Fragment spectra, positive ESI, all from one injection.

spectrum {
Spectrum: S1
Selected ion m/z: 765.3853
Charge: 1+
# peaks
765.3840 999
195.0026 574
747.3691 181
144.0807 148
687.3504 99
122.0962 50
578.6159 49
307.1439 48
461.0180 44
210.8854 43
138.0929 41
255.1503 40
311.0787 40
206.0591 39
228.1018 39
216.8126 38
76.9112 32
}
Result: By mass alone: 144.0807 C10H10N+, 122.0962 C8H12N+. Retention 6.5 min.

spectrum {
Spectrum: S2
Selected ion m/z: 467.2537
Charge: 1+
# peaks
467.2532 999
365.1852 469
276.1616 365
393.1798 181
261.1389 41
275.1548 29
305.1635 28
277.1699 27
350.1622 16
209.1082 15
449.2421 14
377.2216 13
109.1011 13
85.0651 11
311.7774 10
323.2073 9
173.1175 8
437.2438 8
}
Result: Tentative formulas, best first: C27H35N2O5+ (score 0.79, explains 92%); C23H41NaO6P+ (score 0.16, explains 92%). Top candidate: [M+H]+ of C27H34N2O5. Under C27H35N2O5+: fragment formulas: 393.1798 C23H25N2O4+, 365.1852 C22H25N2O3+, 305.1635 C20H21N2O+, 277.1699 C19H21N2+, 275.1548 C19H19N2+, 261.1389 C18H17N2+. Retention 6.4 min.

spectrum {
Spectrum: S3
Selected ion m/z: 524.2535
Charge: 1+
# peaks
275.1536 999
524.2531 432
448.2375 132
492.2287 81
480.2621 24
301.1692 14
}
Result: No confident match or formula. Retention 6.5 min.

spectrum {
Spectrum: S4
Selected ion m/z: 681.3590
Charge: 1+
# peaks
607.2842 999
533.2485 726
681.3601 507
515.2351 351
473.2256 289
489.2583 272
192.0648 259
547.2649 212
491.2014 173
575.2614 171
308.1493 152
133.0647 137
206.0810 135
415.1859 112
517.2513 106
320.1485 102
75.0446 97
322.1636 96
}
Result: By mass alone: 75.0446 C3H7O2+. Tentative formulas, best first: C34H53N2O12+ (score 0.11, explains 92%). Retention 6.3 min.

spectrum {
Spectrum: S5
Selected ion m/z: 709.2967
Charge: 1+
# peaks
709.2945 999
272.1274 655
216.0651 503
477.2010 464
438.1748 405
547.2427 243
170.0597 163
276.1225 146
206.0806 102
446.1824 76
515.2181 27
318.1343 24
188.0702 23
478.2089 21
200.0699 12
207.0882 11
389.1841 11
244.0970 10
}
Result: Neutral losses: C6H10O5 to 547.2427. Tentative formulas, best first: C37H45N2O12+ (score 0.08, explains 99%). Retention 5.7 min.

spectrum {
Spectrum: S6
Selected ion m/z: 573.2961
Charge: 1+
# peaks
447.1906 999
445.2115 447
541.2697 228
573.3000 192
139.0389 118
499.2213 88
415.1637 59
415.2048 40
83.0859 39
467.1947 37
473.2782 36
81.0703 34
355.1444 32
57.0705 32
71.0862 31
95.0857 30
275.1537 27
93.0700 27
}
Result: Neutral losses: CH4O to 541.2697. Tentative formulas, best first: C34H41N2O6+ (score 0.13, explains 97%). Retention 6.1 min.

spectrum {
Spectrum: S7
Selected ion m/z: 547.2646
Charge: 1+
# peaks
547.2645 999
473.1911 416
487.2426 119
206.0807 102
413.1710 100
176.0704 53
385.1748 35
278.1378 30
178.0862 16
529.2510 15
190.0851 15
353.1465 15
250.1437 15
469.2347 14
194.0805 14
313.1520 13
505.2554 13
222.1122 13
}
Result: Neutral losses: C2H4O2 to 487.2426. Tentative formulas, best first: C28H39N2O9+ (score 0.75, explains 88%). Top candidate: [M+H]+ of C28H38N2O9. Under C28H39N2O9+: main product ions: 487.2426 C26H35N2O7+, 473.1911 C24H29N2O8+, 413.1710 C22H25N2O6+, 385.1748 C21H25N2O5+, 278.1378 C15H20NO4+, 206.0807 C11H12NO3+, 176.0704 C10H10NO2+. Retention 5.5 min.

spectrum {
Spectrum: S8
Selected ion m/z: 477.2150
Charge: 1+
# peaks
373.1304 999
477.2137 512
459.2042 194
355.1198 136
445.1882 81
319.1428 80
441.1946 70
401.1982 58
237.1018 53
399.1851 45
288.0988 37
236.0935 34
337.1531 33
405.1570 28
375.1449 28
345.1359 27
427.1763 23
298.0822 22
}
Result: Neutral losses: H2O to 459.2042. Tentative formulas, best first: C29H30N2NaO3+ (score 0.19, explains 94%). Retention 5.8 min.

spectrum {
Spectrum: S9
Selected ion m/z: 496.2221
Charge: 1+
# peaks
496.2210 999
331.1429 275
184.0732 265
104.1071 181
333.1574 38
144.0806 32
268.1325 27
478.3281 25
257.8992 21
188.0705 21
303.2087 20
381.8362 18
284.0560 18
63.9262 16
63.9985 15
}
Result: By mass alone: 144.0806 C10H10N+, 104.1071 C5H14NO+. Possible markers: 104.1071 (choline). Tentative formulas, best first: C21H38NO10S+ (score 0.09, explains 77%). Retention 6.4 min.

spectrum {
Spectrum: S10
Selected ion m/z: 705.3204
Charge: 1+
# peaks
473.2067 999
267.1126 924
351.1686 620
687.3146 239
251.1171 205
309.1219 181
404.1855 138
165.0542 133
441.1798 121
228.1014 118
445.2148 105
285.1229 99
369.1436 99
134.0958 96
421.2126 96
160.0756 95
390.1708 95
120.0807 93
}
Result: By mass alone: 134.0958 C9H12N+, 120.0807 C8H10N+. Retention 5.5 min.

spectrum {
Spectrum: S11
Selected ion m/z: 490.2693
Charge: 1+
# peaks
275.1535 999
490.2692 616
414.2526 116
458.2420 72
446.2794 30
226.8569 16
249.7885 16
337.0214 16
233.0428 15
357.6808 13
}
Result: Tentative formulas, best first: C20H46NO8P2+ (score 0.45, explains 79%); C29H36N3O4+ (score 0.19, explains 79%). Retention 6.4 min.

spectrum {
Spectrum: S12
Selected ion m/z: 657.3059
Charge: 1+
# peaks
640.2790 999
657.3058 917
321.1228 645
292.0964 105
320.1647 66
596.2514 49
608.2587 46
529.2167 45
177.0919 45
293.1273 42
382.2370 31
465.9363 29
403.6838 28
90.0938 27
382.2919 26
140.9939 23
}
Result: Neutral losses: NH3 to 640.2790. Tentative formulas, best first: C36H45F3N2O4P+ (score 0.13, explains 89%). Retention 6.3 min.

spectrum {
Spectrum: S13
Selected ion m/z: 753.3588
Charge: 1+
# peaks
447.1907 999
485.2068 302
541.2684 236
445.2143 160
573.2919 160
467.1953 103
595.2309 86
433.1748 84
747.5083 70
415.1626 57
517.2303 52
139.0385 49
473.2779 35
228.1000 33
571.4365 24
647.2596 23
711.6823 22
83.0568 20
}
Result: Tentative formulas, best first: C40H53N2O12+ (score 0.08, explains 81%). Retention 6.1 min.

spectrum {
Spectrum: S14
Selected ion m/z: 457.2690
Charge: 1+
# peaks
425.2424 999 [C25H33N2O4+ (loss of CH4O)]
351.1696 424
235.0865 253 [C15H11N2O+]
229.0967 244 [C13H13N2O2+]
144.0806 224 [C10H10N+]
281.1281 204 [C17H17N2O2+]
365.2208 177
319.1440 139
383.1963 131 [C22H27N2O4+ (loss of C4H10O)]
279.1487 102 [C18H19N2O+]
208.0959 95
275.1542 70
291.1481 67
263.1178 66
282.1355 64
299.1379 57 [C17H19N2O3+]
235.1219 50
323.1765 39
}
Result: C26H37N2O5+; most likely C26H36N2O5 as [M+H]+. No structure assigned. Retention 6.7 min.

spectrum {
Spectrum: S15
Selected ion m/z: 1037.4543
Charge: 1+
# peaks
699.2898 999
417.1805 203
1037.4521 203 [C49H74NaO22+ (precursor)]
467.1963 135
944.3969 134
355.1798 131
693.3421 131
337.1539 104
773.3339 95 [C38H54NaO15+]
701.3076 85 [C26H53O21+]
139.0389 84 [C7H7O3+]
671.2973 73 [C25H51O20+]
537.2365 73
916.3978 62
673.2764 58 [C24H49O21+]
375.1688 58
322.1436 55
94.0653 55
}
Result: Ion formula probably C49H74NaO22+. This ion alone may not settle the call. Retention 5.9 min.

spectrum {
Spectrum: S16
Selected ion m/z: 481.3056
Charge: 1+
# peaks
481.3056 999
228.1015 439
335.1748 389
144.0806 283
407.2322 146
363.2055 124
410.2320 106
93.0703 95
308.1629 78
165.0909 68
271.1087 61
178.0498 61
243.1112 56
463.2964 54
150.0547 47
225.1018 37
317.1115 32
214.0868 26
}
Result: Neutral losses: H2O to 463.2964. Tentative formulas, best first: C29H41N2O4+ (score 0.87, explains 88%). Top candidate: [M+H]+ of C29H40N2O4. Under C29H41N2O4+: fragment formulas: 463.2964 C29H39N2O3+, 410.2320 C25H32NO4+, 407.2322 C25H31N2O3+, 363.2055 C23H27N2O2+, 335.1748 C21H23N2O2+, 271.1087 C15H15N2O3+, 228.1015 C14H14NO2+, 225.1018 C14H13N2O+, 214.0868 C13H12NO2+, 178.0498 C9H8NO3+, 165.0909 C10H13O2+, 150.0547 C8H8NO2+, 144.0806 C10H10N+, 93.0703 C7H9+. Retention 5.6 min.

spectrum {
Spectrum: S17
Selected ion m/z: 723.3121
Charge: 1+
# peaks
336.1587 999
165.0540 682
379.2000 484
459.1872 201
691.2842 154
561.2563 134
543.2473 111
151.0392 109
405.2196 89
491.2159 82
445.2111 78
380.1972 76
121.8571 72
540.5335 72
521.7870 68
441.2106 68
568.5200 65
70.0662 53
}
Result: Neutral losses: CH4O to 691.2842, C6H12O6 to 543.2473. Retention 5.7 min.

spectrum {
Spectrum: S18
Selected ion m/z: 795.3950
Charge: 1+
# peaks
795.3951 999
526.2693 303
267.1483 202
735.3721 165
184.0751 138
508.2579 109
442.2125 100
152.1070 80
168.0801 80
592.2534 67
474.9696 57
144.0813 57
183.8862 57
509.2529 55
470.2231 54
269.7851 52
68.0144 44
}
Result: Neutral losses: C2H4O2 to 735.3721. By mass alone: 144.0813 C10H10N+. Retention 6.5 min.

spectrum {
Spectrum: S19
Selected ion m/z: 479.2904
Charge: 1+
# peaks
351.1696 999 [C21H23N2O3+]
407.2322 169 [C25H31N2O3+ (loss of C4H8O)]
479.2899 131 [C29H39N2O4+ (precursor)]
363.2069 31
319.1437 30
216.1014 20
230.0804 13
247.1222 11
}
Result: C29H39N2O4+; most likely C29H38N2O4 as [M+H]+. No structure assigned. Retention 6.7 min.

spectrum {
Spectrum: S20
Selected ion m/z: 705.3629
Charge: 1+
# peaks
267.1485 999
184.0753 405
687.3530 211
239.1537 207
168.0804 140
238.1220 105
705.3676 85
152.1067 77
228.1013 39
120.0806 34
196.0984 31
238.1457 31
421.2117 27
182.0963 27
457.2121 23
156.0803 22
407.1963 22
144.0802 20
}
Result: Neutral losses: H2O to 687.3530. Tentative formulas, best first: C40H48F3N4O4+ (score 0.89, explains 100%). Top candidate: [M+H]+ of C40H47F3N4O4. Under C40H48F3N4O4+: peaks explained: 687.3530 C40H46F3N4O3+, 267.1485 C17H19N2O+, 239.1537 C16H19N2+, 238.1220 C16H16NO+, 184.0753 C12H10NO+, 168.0804 C12H10N+, 152.1067 C9H14NO+. Retention 6.4 min.

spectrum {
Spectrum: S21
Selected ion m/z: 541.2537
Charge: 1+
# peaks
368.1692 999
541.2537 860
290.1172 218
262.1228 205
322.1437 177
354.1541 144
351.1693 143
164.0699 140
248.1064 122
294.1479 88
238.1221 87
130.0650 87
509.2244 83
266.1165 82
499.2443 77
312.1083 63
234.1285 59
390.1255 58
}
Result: By mass alone: 130.0650 C9H8N+. Tentative formulas, best first: C29H37N2O8+ (score 0.18, explains 89%). Retention 6.4 min.

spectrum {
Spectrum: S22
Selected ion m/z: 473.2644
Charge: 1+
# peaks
324.1587 999 [C20H22NO3+]
455.2534 237 [C26H35N2O5+ (loss of H2O)]
312.1588 122 [C19H22NO3+]
310.1429 56 [C19H20NO3+]
280.1326 48 [C18H18NO2+]
423.2275 32
441.2362 21
298.1441 16
123.0804 12
473.2575 11
}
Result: Ion formula probably C26H37N2O6+. Retention 6.3 min.

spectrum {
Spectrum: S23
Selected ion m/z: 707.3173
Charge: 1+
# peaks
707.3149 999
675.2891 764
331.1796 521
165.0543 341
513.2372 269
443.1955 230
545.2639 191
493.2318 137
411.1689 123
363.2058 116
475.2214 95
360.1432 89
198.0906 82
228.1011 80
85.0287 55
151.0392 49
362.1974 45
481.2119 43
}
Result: Neutral losses: C6H10O5 to 545.2639. By mass alone: 85.0287 C4H5O2+. Tentative formulas, best first: C38H47N2O11+ (score 0.08, explains 97%). Retention 5.5 min.

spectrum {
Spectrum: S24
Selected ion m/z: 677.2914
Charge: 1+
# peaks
353.1853 999 [C21H25N2O3+]
321.1587 322 [C20H21N2O2+]
677.2881 227 [C33H45N2O13+ (precursor)]
281.1283 154 [C17H17N2O2+]
309.1597 57 [C19H21N2O2+]
335.1754 50 [C21H23N2O2+]
515.2360 32
267.1130 30
349.1517 28
671.8742 25
234.0158 22
474.7020 22
145.0489 21
197.0443 21
80.9636 19
63.8879 17
}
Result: Ion formula probably C33H45N2O13+. Retention 5.9 min.

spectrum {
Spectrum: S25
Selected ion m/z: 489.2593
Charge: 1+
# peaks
415.1858 999 [C22H27N2O6+ (loss of C4H10O)]
429.2385 740 [C24H33N2O5+ (loss of C2H4O2)]
373.1760 297 [C20H25N2O5+]
411.2274 284 [C24H31N2O4+ (loss of C2H6O3)]
225.1599 227 [C12H21N2O2+]
190.0858 160 [C11H12NO2+]
226.1064 101
165.0547 87 [C9H9O3+]
147.0798 60 [C10H11O+]
330.1180 57
183.1497 56 [C10H19N2O+]
355.1627 55
295.1443 53 [C18H19N2O2+]
394.1840 49
167.0712 42 [C9H11O3+]
111.0995 41
82.9116 40
280.8769 39
}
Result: Ion formula probably C26H37N2O7+. Retention 5.6 min.

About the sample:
Organism: Catharanthus roseus
Acquired on: Orbitrap Fusion
Study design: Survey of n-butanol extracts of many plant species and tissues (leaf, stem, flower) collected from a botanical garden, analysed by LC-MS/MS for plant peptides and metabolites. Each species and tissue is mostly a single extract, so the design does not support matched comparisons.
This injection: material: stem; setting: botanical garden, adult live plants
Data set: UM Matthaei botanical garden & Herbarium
